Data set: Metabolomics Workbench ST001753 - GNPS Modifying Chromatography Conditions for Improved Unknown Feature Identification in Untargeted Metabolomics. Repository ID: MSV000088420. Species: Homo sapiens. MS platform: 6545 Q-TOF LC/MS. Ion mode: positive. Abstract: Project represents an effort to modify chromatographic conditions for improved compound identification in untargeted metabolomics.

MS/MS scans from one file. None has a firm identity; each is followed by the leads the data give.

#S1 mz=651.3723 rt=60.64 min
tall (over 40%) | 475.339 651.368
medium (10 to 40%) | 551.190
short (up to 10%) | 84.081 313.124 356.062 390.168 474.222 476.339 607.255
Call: Precursor loses C6H8O6 to 475.339. Fragments with one fitting formula: 84.081 C5H10N+.

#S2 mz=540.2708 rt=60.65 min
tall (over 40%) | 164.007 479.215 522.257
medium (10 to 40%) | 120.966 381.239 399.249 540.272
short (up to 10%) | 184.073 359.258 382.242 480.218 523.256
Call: Precursor loses C2H8NO4P to 399.249. Ranked ion formulas (unconfirmed): C26H44ClNNaO7+ (score 0.16, explains 86%).

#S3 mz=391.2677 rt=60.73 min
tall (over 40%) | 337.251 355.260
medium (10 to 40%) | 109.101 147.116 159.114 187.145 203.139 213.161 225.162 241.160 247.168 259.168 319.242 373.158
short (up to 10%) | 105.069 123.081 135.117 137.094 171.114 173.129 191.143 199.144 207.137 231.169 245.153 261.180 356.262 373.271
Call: Fragments with one fitting formula: 135.117 C10H15+, 123.081 C8H11O+, 109.101 C8H13+.

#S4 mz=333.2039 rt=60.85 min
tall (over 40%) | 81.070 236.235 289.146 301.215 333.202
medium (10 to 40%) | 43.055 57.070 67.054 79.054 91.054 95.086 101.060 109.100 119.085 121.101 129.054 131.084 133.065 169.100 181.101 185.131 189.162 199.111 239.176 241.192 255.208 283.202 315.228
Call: Fragments with one fitting formula: 121.101 C9H13+, 119.085 C9H11+, 95.086 C7H11+, 91.054 C7H7+, 81.070 C6H9+, 79.054 C6H7+, 67.054 C5H7+, 57.070 C4H9+, 43.055 C3H7+.

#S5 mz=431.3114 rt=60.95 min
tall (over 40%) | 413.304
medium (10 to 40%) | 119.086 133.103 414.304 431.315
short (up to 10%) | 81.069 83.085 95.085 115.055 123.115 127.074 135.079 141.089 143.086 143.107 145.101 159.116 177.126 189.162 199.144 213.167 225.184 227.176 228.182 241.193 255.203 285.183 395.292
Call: Fragments with one fitting formula: 145.101 C11H13+, 119.086 C9H11+, 83.085 C6H11+. Ranked ion formulas (unconfirmed): C25H44NaO4+ (score 0.38, explains 86%). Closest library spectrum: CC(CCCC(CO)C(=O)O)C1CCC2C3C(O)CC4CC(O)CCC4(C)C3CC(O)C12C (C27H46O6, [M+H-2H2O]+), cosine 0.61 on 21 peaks; too weak to name it.

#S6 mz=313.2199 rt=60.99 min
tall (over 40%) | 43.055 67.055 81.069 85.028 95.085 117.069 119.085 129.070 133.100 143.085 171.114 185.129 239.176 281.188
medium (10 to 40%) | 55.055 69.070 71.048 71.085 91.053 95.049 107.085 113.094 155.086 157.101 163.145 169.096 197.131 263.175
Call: Fragments with one fitting formula: 107.085 C8H11+, 95.085 C7H11+, 85.028 C4H5O2+, 71.085 C5H11+, 69.070 C5H9+, 67.055 C5H7+, 55.055 C4H7+, 43.055 C3H7+.

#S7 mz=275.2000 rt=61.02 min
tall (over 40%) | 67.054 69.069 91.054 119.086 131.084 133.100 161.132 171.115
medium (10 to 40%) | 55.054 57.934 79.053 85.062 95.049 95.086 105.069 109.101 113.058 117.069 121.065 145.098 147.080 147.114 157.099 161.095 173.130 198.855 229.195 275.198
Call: Precursor loses CH2O2 to 229.195. Fragments with one fitting formula: 161.132 C12H17+, 119.086 C9H11+, 109.101 C8H13+, 105.069 C8H9+, 95.086 C7H11+, 91.054 C7H7+, 69.069 C5H9+, 67.054 C5H7+, 55.054 C4H7+.

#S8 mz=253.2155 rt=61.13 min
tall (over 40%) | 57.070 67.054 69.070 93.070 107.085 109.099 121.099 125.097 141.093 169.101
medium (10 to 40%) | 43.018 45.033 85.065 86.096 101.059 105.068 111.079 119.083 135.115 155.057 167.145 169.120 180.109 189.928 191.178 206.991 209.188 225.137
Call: Fragments with one fitting formula: 93.070 C7H9+, 69.070 C5H9+, 67.054 C5H7+, 57.070 C4H9+, 45.033 C2H5O+, 43.018 C2H3O+.
